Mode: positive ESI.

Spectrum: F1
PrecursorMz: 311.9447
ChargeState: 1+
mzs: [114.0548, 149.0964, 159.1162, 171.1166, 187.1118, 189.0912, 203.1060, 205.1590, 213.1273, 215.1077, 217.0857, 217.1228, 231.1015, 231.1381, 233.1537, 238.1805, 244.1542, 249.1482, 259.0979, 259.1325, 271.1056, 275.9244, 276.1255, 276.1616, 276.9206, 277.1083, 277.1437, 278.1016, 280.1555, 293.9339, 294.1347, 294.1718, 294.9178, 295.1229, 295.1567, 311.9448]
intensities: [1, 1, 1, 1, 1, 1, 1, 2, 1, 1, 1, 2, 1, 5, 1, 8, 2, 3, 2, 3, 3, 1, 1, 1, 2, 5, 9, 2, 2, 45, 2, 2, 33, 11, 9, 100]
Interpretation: Neutral losses: NH3 to 294.9178, H2O to 293.9339. No formula scored well. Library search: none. It comes off at 182 s.

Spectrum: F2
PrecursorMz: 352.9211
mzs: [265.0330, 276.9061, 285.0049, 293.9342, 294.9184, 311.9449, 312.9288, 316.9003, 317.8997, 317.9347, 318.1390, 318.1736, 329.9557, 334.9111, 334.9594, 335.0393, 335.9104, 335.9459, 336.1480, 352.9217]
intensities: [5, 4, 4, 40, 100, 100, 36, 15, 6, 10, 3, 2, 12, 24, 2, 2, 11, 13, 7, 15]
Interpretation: Reads as inorganic or metal-containing ion. It comes off at 184 s.

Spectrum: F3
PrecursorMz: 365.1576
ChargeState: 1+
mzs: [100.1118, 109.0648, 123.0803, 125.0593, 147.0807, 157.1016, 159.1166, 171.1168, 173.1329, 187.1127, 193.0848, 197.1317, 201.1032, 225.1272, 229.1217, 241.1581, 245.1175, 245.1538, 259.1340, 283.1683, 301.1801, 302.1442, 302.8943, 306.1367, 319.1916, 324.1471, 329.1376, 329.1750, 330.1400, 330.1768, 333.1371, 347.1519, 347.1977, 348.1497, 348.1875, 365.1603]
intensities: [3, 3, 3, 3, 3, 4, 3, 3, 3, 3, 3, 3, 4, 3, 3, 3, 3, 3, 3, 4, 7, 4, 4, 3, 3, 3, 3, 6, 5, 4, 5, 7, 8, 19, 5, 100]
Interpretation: Neutral losses: 2 H2O to 329.1376. Small ions: 173.1329 C13H17+, 171.1168 C13H15+, 159.1166 C12H15+, 125.0593 C7H9O2+, 123.0803 C8H11O+, 109.0648 C7H9O+, 100.1118 C6H14N+. No formula scored well. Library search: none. It comes off at 187 s.

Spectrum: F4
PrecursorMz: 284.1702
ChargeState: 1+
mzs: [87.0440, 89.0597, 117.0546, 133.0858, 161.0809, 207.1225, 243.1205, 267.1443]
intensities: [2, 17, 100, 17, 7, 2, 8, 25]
ion: [null, "C4H9O2+", "C5H9O3+", "C6H13O3+", null, null, null, "C11H23O7+"]
Interpretation: Tentatively COC(=O)COCCOCCOCCOCCO (C11H22O7, [M+NH4]+). Likely class: Carboxylic acids and derivatives. It comes off at 188 s.
Chance of each structure for C11H22O7 [M+NH4]+: COC(=O)COCCOCCOCCOCCO, p=0.69; none of these, p=0.31

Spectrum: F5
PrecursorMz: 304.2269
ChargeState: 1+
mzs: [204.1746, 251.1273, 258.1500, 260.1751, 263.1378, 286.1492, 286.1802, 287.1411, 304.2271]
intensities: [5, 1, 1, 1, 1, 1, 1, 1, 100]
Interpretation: Ion formula probably C19H30NO2+. This scan alone may not settle the call. It comes off at 191 s.

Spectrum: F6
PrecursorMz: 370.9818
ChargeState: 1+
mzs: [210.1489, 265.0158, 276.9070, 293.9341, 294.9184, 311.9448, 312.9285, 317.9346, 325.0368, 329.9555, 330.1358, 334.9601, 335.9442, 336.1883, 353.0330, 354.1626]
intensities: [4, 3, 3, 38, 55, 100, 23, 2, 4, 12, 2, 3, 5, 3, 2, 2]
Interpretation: Reads as inorganic or metal-containing ion. It comes off at 192 s.

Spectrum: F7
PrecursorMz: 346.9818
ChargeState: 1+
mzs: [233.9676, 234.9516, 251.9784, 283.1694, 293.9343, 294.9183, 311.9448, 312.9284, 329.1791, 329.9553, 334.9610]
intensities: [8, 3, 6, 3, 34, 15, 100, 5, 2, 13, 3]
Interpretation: Reads as inorganic or metal-containing ion. It comes off at 192 s.

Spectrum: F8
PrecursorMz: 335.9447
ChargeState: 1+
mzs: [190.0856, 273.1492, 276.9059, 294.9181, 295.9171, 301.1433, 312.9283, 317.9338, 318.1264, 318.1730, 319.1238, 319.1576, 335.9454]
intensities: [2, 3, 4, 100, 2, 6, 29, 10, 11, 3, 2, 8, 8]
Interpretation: Reads as inorganic or metal-containing ion. It comes off at 196 s.

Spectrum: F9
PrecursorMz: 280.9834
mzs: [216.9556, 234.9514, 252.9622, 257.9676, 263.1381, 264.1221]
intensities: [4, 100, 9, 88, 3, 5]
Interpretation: Reads as inorganic or metal-containing ion. It comes off at 200 s.

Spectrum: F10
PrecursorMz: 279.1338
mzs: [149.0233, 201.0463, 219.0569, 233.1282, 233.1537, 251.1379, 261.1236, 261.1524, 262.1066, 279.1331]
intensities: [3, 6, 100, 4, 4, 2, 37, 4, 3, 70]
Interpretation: Composition C14H19N2O4+; not identified further. This scan alone may not settle the call. It comes off at 201 s.

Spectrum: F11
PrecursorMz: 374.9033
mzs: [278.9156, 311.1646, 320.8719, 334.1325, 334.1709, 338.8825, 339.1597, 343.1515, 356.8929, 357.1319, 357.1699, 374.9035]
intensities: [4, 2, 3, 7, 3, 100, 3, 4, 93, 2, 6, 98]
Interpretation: Reads as inorganic or metal-containing ion. It comes off at 201 s.

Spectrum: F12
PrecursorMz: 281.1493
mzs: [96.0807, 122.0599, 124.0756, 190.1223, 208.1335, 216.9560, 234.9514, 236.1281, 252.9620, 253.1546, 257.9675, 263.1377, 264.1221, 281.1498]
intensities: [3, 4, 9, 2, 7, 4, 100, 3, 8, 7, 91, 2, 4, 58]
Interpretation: Ion formula probably C14H21N2O4+. This scan alone may not settle the call. Much of the strong signal is not assigned to this ion. It comes off at 203 s.

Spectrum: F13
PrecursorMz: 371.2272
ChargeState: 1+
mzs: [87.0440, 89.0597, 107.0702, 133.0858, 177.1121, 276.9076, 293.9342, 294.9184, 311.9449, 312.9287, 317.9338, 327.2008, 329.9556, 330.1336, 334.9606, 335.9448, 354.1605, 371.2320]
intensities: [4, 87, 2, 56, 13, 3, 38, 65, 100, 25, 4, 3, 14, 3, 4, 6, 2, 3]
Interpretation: Small ions: 133.0858 C6H13O3+, 89.0597 C4H9O2+. No formula scored well. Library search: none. It comes off at 204 s.

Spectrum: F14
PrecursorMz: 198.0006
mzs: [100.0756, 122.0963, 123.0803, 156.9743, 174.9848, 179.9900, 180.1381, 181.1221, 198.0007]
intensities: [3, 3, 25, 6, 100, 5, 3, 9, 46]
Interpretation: Reads as metal adduct ion. It comes off at 205 s.

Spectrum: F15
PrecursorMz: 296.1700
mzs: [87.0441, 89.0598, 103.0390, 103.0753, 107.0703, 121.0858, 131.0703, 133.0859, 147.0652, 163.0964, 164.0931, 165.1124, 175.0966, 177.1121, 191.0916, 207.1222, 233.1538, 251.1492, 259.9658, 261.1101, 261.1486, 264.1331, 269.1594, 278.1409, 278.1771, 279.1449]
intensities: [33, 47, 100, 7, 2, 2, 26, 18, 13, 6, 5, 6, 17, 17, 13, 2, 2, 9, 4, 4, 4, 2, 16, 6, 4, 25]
ion: ["C4H7O2+", "C4H9O2+", "C4H7O3+", "C5H11O2+", null, null, "C6H11O3+", "C6H13O3+", "C6H11O4+", "C7H15O4+", null, "C7H17O4+", "C8H15O4+", "C8H17O4+", "C8H15O5+", null, null, "C11H23O6+", null, null, null, null, "C11H25O7+", null, null, null]
Interpretation: Tentatively 1,4,7,10,13,16-hexaoxacyclooctadecan-2-one, O=C1COCCOCCOCCOCCOCCO1 (C12H22O7, [M+NH4]+). It comes off at 205 s.
Chance of each structure for C12H22O7 [M+NH4]+: 1,4,7,10,13,16-hexaoxacyclooctadecan-2-one, O=C1COCCOCCOCCOCCOCCO1, p=0.65; none of these, p=0.35

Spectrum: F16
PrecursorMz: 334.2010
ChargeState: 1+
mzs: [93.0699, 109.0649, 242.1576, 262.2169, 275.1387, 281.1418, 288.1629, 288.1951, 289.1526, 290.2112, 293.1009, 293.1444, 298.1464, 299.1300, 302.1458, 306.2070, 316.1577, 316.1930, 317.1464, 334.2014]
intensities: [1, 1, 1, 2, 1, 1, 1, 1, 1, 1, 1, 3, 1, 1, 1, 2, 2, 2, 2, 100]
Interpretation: Ion formula probably C19H28NO4+. It comes off at 206 s.

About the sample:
Source given for the study: environmental samples
Acquired on: Q Exactive
Study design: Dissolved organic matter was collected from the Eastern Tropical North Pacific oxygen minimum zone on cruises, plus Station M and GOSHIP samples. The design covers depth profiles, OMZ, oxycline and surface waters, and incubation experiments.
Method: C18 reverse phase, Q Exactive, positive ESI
Extract: solid phase extraction (PPL), methanol
Material: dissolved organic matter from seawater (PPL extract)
Title: Lab ETNP 2017 and 2018
Accession: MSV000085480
